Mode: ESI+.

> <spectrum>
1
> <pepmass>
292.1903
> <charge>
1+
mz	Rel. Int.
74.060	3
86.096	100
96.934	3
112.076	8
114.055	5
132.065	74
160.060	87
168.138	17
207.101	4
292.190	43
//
Best ion formula, uncertain: C17H26NO3+. Another ion of the same compound would help confirm this. Eluted at 3.7 min.

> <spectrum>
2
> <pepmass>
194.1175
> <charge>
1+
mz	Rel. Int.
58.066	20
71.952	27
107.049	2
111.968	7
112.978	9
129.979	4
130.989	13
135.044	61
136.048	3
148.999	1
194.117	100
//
Precursor loses C3H9N to 135.044. Peaks explained: 135.044 C8H7O2+, 58.066 C3H8N+. Ion C11H16NO2+, likely [M]+ of C11H16NO2; structure open. Eluted at 3.7 min.
Possible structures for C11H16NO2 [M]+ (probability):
- (4-carboxyphenyl)methyl-trimethylazanium, C[N+](C)(C)Cc1ccc(C(=O)O)cc1: 48%
- (3-carboxyphenyl)methyl-trimethylazanium, C[N+](C)(C)Cc1cccc(C(=O)O)c1: 3%
- none of these: 49%

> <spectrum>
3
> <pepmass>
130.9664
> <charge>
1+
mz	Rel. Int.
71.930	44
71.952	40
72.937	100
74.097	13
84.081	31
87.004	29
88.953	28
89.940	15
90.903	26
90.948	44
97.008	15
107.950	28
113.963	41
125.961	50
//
Likely inorganic or metal-containing ion. Eluted at 3.7 min.

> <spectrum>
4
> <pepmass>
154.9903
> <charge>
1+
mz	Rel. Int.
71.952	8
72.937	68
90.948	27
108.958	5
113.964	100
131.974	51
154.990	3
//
Likely inorganic or metal-containing ion. Eluted at 3.8 min.

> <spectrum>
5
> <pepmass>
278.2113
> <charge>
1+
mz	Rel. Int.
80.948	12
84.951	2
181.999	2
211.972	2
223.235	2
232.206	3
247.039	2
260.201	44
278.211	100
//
Precursor loses H2O to 260.201. Ion C17H28NO2+, likely [M+H]+ of C17H27NO2; structure open. Eluted at 3.8 min.

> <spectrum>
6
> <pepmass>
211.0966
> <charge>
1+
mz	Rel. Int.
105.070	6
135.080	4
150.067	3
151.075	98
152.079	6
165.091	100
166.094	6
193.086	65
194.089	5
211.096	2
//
Precursor loses H2O to 193.086, CH2O2 to 165.091, C2H4O2 to 151.075. Tentatively 3-(3,5-dimethoxyphenyl)propanoic acid, COc1cc(CCC(=O)O)cc(OC)c1 or a related isomer (C11H14O4, [M+H]+). Likely class: Phenylpropanoic acids. Eluted at 3.9 min.
Possible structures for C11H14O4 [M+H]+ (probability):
- 3-(3,5-dimethoxyphenyl)propanoic acid, COc1cc(CCC(=O)O)cc(OC)c1: 38%
- none of these: 62%

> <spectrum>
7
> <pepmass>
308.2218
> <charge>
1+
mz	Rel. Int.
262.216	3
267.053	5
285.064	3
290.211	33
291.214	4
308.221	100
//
Precursor loses H2O to 290.211. Ion formula C18H30NO3+; adduct and structure open. A better scan would help confirm this. Eluted at 3.9 min.
Possible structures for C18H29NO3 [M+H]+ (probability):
- O=C(O)CC1(CN2CC3(CCCCC3)CC2=O)CCCCC1: 15%
- none of these: 85%

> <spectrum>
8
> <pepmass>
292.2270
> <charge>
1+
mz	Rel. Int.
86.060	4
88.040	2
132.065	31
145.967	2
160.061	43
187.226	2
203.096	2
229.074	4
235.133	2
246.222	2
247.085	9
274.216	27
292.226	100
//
Precursor loses H2O to 274.216. Fragments: 274.216 C18H28NO+, 86.060 C4H8NO+. Best ion formula, uncertain: C18H30NO2+. Eluted at 4.0 min.

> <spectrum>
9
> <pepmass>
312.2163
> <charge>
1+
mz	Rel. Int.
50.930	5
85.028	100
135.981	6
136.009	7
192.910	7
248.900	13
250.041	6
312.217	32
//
Best ion formula, uncertain: C17H30NO4+. Eluted at 4.0 min.

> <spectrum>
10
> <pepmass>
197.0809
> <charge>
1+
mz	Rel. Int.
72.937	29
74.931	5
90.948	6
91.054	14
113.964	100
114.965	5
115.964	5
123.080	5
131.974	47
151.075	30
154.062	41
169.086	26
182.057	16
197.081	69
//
Precursor loses CO to 169.086, CH2O2 to 151.075. Main product ions: 169.086 C9H13O3+, 151.075 C9H11O2+, 123.080 C8H11O+, 91.054 C7H7+. Ion C10H13O4+, likely [M+H]+ of C10H12O4; structure open. Eluted at 4.0 min.

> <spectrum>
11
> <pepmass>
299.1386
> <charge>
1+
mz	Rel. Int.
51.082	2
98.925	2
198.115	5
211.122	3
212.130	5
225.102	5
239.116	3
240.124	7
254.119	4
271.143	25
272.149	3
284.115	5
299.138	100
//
Precursor loses CO to 271.143, C2H4O2 to 239.116. Ion C17H19N2O3+, likely [M+H]+ of C17H18N2O3; structure open. A better scan would help confirm this. Eluted at 4.1 min.

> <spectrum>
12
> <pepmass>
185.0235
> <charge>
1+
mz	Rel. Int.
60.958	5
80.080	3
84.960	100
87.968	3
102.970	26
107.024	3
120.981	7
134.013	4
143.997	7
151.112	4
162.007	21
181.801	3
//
Likely calcium adduct ion: CaC5H9N2O3+. Eluted at 4.1 min.

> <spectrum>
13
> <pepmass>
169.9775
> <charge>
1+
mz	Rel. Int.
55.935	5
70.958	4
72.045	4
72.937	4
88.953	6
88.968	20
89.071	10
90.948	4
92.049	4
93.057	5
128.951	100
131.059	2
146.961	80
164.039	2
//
Likely inorganic or metal-containing ion. Eluted at 4.1 min.

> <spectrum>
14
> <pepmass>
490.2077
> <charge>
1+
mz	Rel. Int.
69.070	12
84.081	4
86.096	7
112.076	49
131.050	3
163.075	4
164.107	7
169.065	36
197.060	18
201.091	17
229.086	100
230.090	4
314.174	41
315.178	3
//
Precursor loses C6H8O6 to 314.174. Ion C25H32NO9+, likely [M+H]+ of C25H31NO9; structure open. Likely class: Organooxygen compounds. Eluted at 4.1 min.
Possible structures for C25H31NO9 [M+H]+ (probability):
- COc1cc(C=CC=CC=CC(=O)N2CCCCC2)ccc1OC1OC(C(=O)O)C(O)C(O)C1O (in silico): 15%
- none of these: 85%

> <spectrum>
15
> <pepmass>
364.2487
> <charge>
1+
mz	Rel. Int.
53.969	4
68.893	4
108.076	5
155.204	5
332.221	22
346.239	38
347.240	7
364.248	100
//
Best ion formula, uncertain: C21H34NO4+. A better scan would help confirm this. Eluted at 4.1 min.

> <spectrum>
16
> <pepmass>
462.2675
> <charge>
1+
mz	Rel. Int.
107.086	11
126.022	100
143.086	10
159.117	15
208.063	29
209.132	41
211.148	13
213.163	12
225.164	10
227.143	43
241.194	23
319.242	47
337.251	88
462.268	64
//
Best ion formula, uncertain: C26H40NO4S+. Eluted at 4.1 min.

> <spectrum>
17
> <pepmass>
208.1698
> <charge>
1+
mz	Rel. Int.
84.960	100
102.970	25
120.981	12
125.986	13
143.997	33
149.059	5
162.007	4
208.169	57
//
Best ion formula, uncertain: C13H22NO+. A better scan would help confirm this. Much of the strong signal is not assigned to this ion. Eluted at 4.2 min.

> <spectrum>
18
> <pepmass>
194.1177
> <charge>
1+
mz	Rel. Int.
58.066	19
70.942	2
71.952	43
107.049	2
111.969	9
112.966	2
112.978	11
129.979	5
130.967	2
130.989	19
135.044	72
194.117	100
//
Precursor loses C3H9N to 135.044. Fragment formulas: 135.044 C8H7O2+, 58.066 C3H8N+. Ion C11H16NO2+, likely [M]+ of C11H16NO2; structure open. Eluted at 4.2 min.
Possible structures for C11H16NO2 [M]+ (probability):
- (4-carboxyphenyl)methyl-trimethylazanium, C[N+](C)(C)Cc1ccc(C(=O)O)cc1: 48%
- (3-carboxyphenyl)methyl-trimethylazanium, C[N+](C)(C)Cc1cccc(C(=O)O)c1: 3%
- none of these: 49%

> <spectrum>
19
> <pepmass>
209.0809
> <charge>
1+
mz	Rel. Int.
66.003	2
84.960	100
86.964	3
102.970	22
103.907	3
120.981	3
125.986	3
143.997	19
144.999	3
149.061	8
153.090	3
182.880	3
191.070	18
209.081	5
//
Precursor loses H2O to 191.070. Ion formula C11H13O4+; adduct and structure open. A better scan would help confirm this. Much of the strong signal is not assigned to this ion. Eluted at 4.2 min.

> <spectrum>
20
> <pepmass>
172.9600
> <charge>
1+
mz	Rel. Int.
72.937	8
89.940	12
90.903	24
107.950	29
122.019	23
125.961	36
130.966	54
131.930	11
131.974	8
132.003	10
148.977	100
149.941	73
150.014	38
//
Likely inorganic or metal-containing ion. Eluted at 4.2 min.

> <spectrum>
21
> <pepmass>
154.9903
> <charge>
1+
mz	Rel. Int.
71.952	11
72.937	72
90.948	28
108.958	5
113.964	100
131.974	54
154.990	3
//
Likely inorganic or metal-containing ion. Eluted at 4.3 min.

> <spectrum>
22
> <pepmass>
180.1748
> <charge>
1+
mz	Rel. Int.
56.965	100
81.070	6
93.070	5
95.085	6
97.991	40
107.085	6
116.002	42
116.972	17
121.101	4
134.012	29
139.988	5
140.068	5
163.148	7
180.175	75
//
Ion formula C12H22N+; adduct and structure open. Possibly formed in the source. Much of the strong signal is not assigned to this ion. Eluted at 4.3 min.

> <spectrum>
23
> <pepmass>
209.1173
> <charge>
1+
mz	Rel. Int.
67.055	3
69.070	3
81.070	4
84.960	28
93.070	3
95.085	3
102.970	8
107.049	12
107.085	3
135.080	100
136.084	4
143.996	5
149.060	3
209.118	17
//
Ion formula C12H17O3+; adduct and structure open. A better scan would help confirm this. Eluted at 4.3 min.

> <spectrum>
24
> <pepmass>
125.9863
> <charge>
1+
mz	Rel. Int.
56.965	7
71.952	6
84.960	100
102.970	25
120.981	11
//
Likely calcium adduct ion: CaC3H4NO2+. Eluted at 4.3 min.

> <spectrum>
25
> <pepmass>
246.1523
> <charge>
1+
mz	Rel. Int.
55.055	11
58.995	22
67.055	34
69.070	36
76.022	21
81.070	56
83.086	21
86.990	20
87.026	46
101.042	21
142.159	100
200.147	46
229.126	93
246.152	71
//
Precursor loses NH3 to 229.126, CH2O2 to 200.147. [M+H]+ of C12H23NO2S, probably 2-octyl-1,3-thiazolidine-4-carboxylic acid, CCCCCCCCC1NC(C(=O)O)CS1. Likely class: Carboxylic acids and derivatives. Eluted at 4.4 min.
Possible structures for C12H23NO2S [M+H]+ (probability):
- 2-octyl-1,3-thiazolidine-4-carboxylic acid, CCCCCCCCC1NC(C(=O)O)CS1: 70%
- none of these: 30%

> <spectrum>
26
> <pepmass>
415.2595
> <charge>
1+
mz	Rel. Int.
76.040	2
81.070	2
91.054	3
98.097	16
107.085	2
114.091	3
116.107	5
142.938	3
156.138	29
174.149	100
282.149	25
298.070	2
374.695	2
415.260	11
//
Best ion formula, uncertain: C24H35N2O4+. A better scan would help confirm this. Eluted at 4.4 min.

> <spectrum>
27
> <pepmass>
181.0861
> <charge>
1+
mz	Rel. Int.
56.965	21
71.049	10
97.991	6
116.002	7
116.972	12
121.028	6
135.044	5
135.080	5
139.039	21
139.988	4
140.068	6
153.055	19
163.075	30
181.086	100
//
Precursor loses H2O to 163.075, C2H4 to 153.055, C3H6 to 139.039, C2H6O to 135.044. Fragment formulas: 163.075 C10H11O2+, 153.055 C8H9O3+, 139.039 C7H7O3+, 71.049 C4H7O+. Ion C10H13O3+, likely [M+H]+ of C10H12O3; structure open. Eluted at 4.4 min.
Possible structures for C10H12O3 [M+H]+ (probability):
- 1-(2,4-Dihydroxyphenyl)-1-butanone, CCCC(=O)c1ccc(O)cc1O: 7%
- 4-hydroxy-6-[(E)-pent-1-enyl]pyran-2-one, CCCC=Cc1cc(O)cc(=O)o1: 5%
- none of these: 88%

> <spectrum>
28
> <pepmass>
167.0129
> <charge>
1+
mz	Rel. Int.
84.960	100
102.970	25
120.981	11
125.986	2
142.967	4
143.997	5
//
Likely calcium adduct ion: CaC5H7N2O2+. Eluted at 4.5 min.

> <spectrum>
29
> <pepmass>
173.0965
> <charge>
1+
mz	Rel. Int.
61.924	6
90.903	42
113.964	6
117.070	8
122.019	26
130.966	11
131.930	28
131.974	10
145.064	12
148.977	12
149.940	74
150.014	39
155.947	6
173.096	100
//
Precursor loses C2H4 to 145.064. Ion formula C12H13O+; adduct and structure open. A better scan would help confirm this. Much of the strong signal is not assigned to this ion. Eluted at 4.6 min.

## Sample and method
Source: Homo sapiens
Instrument: Q Exactive
Preparation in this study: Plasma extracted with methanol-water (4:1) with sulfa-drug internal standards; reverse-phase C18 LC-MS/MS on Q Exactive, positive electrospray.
Time: Visit1
Clinical group: sleep deprivation
Method: C18 positive mode Q Exactive
Material: blood plasma
Sampling clock time: 17:20
Extract: methanol-water (4:1)
Study: ONR Primary - Human-Plasma
MassIVE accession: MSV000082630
